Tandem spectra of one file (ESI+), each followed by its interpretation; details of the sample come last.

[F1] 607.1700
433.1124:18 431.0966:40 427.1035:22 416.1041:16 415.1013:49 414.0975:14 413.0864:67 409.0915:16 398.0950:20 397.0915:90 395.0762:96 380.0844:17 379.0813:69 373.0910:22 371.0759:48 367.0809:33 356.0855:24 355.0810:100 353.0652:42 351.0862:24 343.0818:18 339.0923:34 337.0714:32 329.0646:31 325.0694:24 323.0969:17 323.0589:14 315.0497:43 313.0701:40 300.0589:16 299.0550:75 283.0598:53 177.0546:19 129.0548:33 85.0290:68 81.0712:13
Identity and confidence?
Small ions: 85.0290 C4H5O2+. Eluted at 199 s.

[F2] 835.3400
714.2834:59[C39H42N2O11+•] 713.2793:100[C37H45O14+] 682.2685:12[C39H40NO10+] 681.2579:26[C36H41O13+] 680.2417:42 642.2684:11 641.2731:35 551.2237:36 550.2300:30[C27H36NO11+] 536.2107:29 519.2063:11 518.1999:9 476.1917:28[C24H30NO9+] 457.1659:11 456.1604:10 446.1758:12 398.1543:8[C29H20NO+] 384.1334:8[C23H18N3O3+] 383.1243:39[C20H19N2O6+] 371.1295:9 366.1284:40[C28H16N+] 357.1472:10 355.1310:11 354.1257:22 351.0972:61[C19H15N2O5+] 340.0989:19 323.0990:22 293.0952:18 279.1164:8[C22H15+] 166.0866:42[C9H12NO2+] 138.0923:9[C8H12NO+] 136.0768:12[C8H10NO+] 127.0405:25 122.0616:12 109.0303:30 85.0296:9[C4H5O2+]
What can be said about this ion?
Best ion formula, uncertain: C42H51N4O14+. This scan alone may not settle the call. Estimated probability 0.74. Eluted at 200 s.

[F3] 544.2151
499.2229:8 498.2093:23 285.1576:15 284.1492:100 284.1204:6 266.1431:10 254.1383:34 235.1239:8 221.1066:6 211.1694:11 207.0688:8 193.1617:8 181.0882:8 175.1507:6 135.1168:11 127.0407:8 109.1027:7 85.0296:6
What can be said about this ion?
Mass differences fit CH2O2 to 498.2093. Small ions: 135.1168 C10H15+. Eluted at 200 s.

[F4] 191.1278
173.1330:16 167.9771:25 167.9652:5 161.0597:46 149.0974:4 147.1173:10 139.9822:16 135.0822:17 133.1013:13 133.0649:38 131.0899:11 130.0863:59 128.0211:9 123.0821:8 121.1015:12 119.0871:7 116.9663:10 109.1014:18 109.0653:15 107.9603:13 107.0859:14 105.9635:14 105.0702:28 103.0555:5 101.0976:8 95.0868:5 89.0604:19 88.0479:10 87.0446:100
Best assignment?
C9H19O4+; most likely C9H18O4 as [M+H]+. No structure assigned. Much of the strong signal is not assigned to this ion. Eluted at 201 s.

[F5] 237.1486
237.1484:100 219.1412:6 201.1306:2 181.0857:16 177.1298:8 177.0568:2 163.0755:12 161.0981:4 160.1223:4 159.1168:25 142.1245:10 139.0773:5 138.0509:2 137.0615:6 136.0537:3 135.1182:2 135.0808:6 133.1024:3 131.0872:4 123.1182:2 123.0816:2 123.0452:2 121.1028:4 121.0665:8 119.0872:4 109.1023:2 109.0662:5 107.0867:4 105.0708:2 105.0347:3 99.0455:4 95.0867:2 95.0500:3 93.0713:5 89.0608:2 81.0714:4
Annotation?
Composition C14H21O3+; not identified further. This scan alone may not settle the call. Eluted at 201 s.

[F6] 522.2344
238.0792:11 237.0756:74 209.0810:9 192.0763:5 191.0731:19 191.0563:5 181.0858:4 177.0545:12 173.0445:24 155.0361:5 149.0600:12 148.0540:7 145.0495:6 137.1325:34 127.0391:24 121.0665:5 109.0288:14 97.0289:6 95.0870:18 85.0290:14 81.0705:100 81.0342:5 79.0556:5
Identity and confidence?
Tentative formulas, best first: C26H36NO10+ (86% of fragment height). Assuming C26H36NO10+: fragments: 237.0756 C12H13O5+, 209.0810 C11H13O4+, 191.0563 C7H11O6+, 181.0858 C10H13O3+, 177.0545 C10H9O3+, 173.0445 C7H9O5+, 149.0600 C9H9O2+, 145.0495 C6H9O4+, 137.1325 C10H17+, 127.0391 C6H7O3+, 109.0288 C6H5O2+, 97.0289 C5H5O2+, 85.0290 C4H5O2+, 81.0705 C6H9+, 81.0342 C5H5O+. Eluted at 201 s.

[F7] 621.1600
475.1328:8 459.1336:12 441.1262:8 427.1028:14[C22H19O9+] 413.1323:30 413.0898:9[C21H17O9+] 411.1095:14[C22H19O8+] 409.0912:30[C22H17O8+] 395.1192:17 395.0789:9[C21H15O8+] 381.0967:12[C21H17O7+] 369.0968:18[C20H17O7+] 368.0852:10 367.0873:19[C13H19O12+] 359.0763:10[C18H15O8+] 358.0706:9 357.0602:50[C18H13O8+] 353.1077:12 351.0862:20[C20H15O6+] 343.0811:18[C18H15O7+] 342.0753:25[C18H14O7+•] 341.0656:100[C18H13O7+] 339.0918:12[C12H19O11+] 339.0549:18[C11H15O12+] 329.0653:31[C17H13O7+] 323.0548:17[C18H11O6+] 314.0729:10 313.0703:53[C17H13O6+] 311.0557:13[C17H11O6+] 301.0761:8[C9H17O11+] 299.0549:27[C16H11O6+] 287.0545:15[C15H11O6+] 283.0649:8 129.0547:42[C6H9O3+] 111.0446:11[C6H7O2+] 85.0298:21
Best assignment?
Best ion formula, uncertain: C32H29O13+. Estimated probability 0.59. Eluted at 202 s.

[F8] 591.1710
445.1135:30[C22H21O10+] 427.1101:19[C15H23O14+] 417.1225:12 414.0979:20 413.0880:40[C21H17O9+] 409.0978:19[C15H21O13+] 397.0968:13[C14H21O13+] 395.0765:41[C21H15O8+] 381.0954:32 379.0892:23[C14H19O12+] 367.0865:24[C13H19O12+] 357.0667:17[C11H17O13+] 341.0650:58[C18H13O7+] 339.0551:15[C11H15O12+] 337.0758:23[C12H17O11+] 325.2798:25 325.0768:20[C11H17O11+] 323.0569:29[C18H11O6+] 314.0800:25[C17H14O6+•] 313.0703:100[C17H13O6+] 311.0605:23[C10H15O11+] 308.2715:17 307.2631:75 299.0543:40[C16H11O6+] 283.0595:41[C16H11O5+] 153.1297:27 135.1179:13[C10H15+] 129.0562:23 127.1130:16[C8H15O+] 127.0407:19 123.1186:24 109.1027:19 95.0859:35[C7H11+] 89.0611:24 85.0290:98[C4H5O2+] 81.0706:42[C6H9+]
What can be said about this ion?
Best ion formula, uncertain: C28H31O14+. Estimated probability 0.63. Eluted at 203 s.

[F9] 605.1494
459.1001:16 431.1050:14 415.0992:19 414.0909:27 413.0873:80[C21H17O9+] 397.0928:32[C21H17O8+] 396.0880:14 395.0762:67[C21H15O8+] 379.0824:31[C21H15O7+] 371.0830:14[C12H19O13+] 367.0894:24[C13H19O12+] 355.0807:25[C19H15O7+] 353.0717:21[C12H17O12+] 351.0927:12[C13H19O11+] 339.0910:12 337.0777:13[C12H17O11+] 331.0846:7 329.0655:25[C17H13O7+] 325.0768:15[C11H17O11+] 323.0943:9 323.0601:18[C11H15O11+] 313.0763:18[C10H17O11+] 311.0595:14 300.0634:16[C16H12O6+•] 299.0547:100[C16H11O6+] 299.0234:6 287.0597:14 283.0646:20 157.0517:18 133.0874:6 129.0549:32[C6H9O3+] 111.0454:6 89.0611:11 85.0290:54[C4H5O2+] 83.0505:6 81.0712:11
Which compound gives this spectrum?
C28H29O15+; most likely C28H28O15 as [M+H]+. No structure assigned. Estimated probability 0.75. Eluted at 203 s.

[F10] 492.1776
449.2220:15 416.1631:4 414.0941:5 390.1518:12 370.1172:5 369.1087:26[C19H17N2O6+] 357.1121:6[C23H17O4+] 355.0937:20[C18H15N2O6+] 340.1054:11[C18H16N2O5+•] 339.0970:53[C18H15N2O5+] 339.0597:4 338.0871:19 337.0824:36[C18H13N2O5+] 325.1241:11[C23H17O2+] 323.1078:13[C23H15O2+] 321.0909:5[C23H13O2+] 312.1081:5 311.1019:33[C17H15N2O4+] 310.0964:10[C17H14N2O4+•] 309.0926:16[C22H13O2+] 299.0576:5 295.1106:4 294.0957:26 293.0918:100[C17H13N2O3+] 281.0966:5[C21H13O+] 267.0809:5[C20H11O+] 266.1068:15[C16H14N2O2+•] 265.0974:55[C16H13N2O2+] 264.0915:6 237.1060:14 127.0405:4 122.0613:4[C7H8NO+]
Identity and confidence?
Best ion formula, uncertain: C26H26N3O7+. Estimated probability 0.63. Eluted at 203 s.

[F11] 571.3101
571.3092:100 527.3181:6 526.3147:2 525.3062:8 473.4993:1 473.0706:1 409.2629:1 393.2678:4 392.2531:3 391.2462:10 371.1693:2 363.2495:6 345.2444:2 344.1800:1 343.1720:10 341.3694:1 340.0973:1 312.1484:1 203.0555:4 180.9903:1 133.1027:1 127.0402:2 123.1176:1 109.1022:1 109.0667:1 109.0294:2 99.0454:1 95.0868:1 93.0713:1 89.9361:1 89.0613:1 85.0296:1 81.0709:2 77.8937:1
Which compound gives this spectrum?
Mass differences fit CH2O2 to 525.3062, C6H12O6 to 391.2462. Small ions: 123.1176 C9H15+, 109.1022 C8H13+, 109.0294 C6H5O2+, 81.0709 C6H9+. Eluted at 204 s.

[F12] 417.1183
417.1180:26[precursor] 400.1109:25 399.1071:74[C21H19O8+ loss of H2O] 399.0597:4 382.1008:27 381.0963:77[C21H17O7+ loss of 2 H2O] 364.0941:5 363.0930:12 356.0846:16 355.0814:63[C19H15O7+ loss of C2H6O2] 353.1100:11 343.0807:31[C18H15O7+ loss of C3H6O2] 339.0854:23[C19H15O6+ loss of C2H6O3] 338.0743:25 337.0701:82[C19H13O6+ loss of C2H8O3] 327.0861:17[C18H15O6+ loss of C3H6O3] 326.0783:7 325.0766:26 323.0604:9 314.0795:13[C17H14O6+•] 313.0703:64[C17H13O6+] 300.0582:24 299.0551:100[C16H11O6+] 299.0240:4 288.0606:5 287.0551:25[C15H11O6+] 284.0724:9 175.1503:4 167.0717:6 135.1187:10 127.0400:6[C6H7O3+] 107.0872:15 93.0712:10 85.0296:5[C4H5O2+]
Which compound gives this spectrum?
Tentatively CC1OC(c2c(O)cc(O)c3c(=O)cc(-c4ccc(O)c(O)c4)oc23)CC(O)C1O or a related isomer (C21H20O9, [M+H]+). Estimated probability 0.50. Eluted at 205 s.
Structure candidates for C21H20O9 [M+H]+, most likely first: CC1OC(c2c(O)cc(O)c3c(=O)cc(-c4ccc(O)c(O)c4)oc23)CC(O)C1O, p=13% | CC1OC(c2c(O)cc3oc(-c4ccc(O)c(O)c4)cc(=O)c3c2O)CC(O)C1O, p=4% | something else, p=83%

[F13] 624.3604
446.1256:28 428.1140:34 410.1028:27 341.2729:21[C23H35NO+•] 324.2664:25 323.2585:100[C20H35O3+] 314.0763:10 313.0753:19 311.2631:11[C22H33N+•] 306.2556:12[C20H34O2+•] 305.2472:76[C20H33O2+] 293.2516:20 177.0560:15[C10H9O3+] 153.1294:21 149.1346:24 145.1023:10[C11H13+] 145.0509:12 139.1135:21 137.1336:11[C10H17+] 137.0612:10 135.1170:44[C10H15+] 127.0391:53[C6H7O3+] 123.1186:29 121.1014:56[C9H13+] 109.1015:38[C8H13+] 109.0299:22 107.0861:37[C8H11+] 105.0198:24 97.0294:15[C5H5O2+] 95.0870:36 93.0712:26 89.0612:27 87.0452:11[C4H7O2+] 85.0291:71[C4H5O2+] 83.0865:18[C6H11+] 81.0705:39[C6H9+]
What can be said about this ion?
Best ion formula, uncertain: C29H54NO13+. This scan alone may not settle the call. Estimated probability 0.76. Eluted at 207 s.

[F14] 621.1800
447.1356:16 445.1136:67[C22H21O10+] 427.1018:84[C22H19O9+] 415.1093:22[C14H23O14+] 413.0956:21[C14H21O14+] 411.1067:39[C22H19O8+] 409.0915:99[C22H17O8+] 397.0906:35[C21H17O8+] 395.0835:19[C14H19O13+] 393.1042:21[C15H21O12+] 381.0969:35[C21H17O7+] 380.0922:19 379.0811:80[C21H15O7+] 367.0821:37[C20H15O7+] 357.0671:21[C11H17O13+] 353.1080:38[C13H21O11+] 353.0687:15 351.0864:48[C20H15O6+] 343.0813:48[C18H15O7+] 341.0654:59[C18H13O7+] 339.0546:22 329.0649:33[C17H13O7+] 323.0963:32[C12H19O10+] 323.0581:20 313.0706:100[C17H13O6+] 311.0606:21[C10H15O11+] 301.0752:14 300.0634:14[C16H12O6+•] 299.0543:95[C16H11O6+] 287.0601:29[C8H15O11+] 283.0603:33[C16H11O5+] 157.0499:24[C7H9O4+] 129.0547:47[C6H9O3+] 111.0456:15 85.0290:61[C4H5O2+] 83.0506:17
Identity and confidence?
C29H33O15+; most likely C29H32O15 as [M+H]+. No structure assigned. This scan alone may not settle the call. Estimated probability 0.86. Eluted at 207 s.

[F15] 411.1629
411.1623:95[precursor] 365.1571:12[C17H26NaO7+ loss of CH2O2] 339.0500:36 231.0479:38[C7H12NaO7+] 230.0394:12 229.0361:100[C9H9O7+] 127.0410:9 97.0301:5 85.0301:7
What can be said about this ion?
C18H28NaO9+; most likely C18H28O9 as [M+Na]+. No structure assigned. Another ion of the same compound would help confirm this. Estimated probability 0.85. Eluted at 207 s.

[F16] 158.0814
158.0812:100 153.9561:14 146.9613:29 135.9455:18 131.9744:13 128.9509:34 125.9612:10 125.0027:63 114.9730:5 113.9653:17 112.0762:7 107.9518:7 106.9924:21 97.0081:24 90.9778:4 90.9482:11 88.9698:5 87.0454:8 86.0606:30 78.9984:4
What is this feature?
Composition C7H12NO3+; not identified further. Another ion of the same compound would help confirm this. Much of the strong signal is not assigned to this ion. Eluted at 208 s.

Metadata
Sample origin: Zea mays
Instrument: Q-Exactive
Study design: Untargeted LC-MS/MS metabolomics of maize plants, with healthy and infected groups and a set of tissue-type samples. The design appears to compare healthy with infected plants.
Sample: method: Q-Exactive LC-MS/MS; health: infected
Title: 3D-Maize I
Keywords: Maize, Metabolomics, LC-MS/MS
Accession: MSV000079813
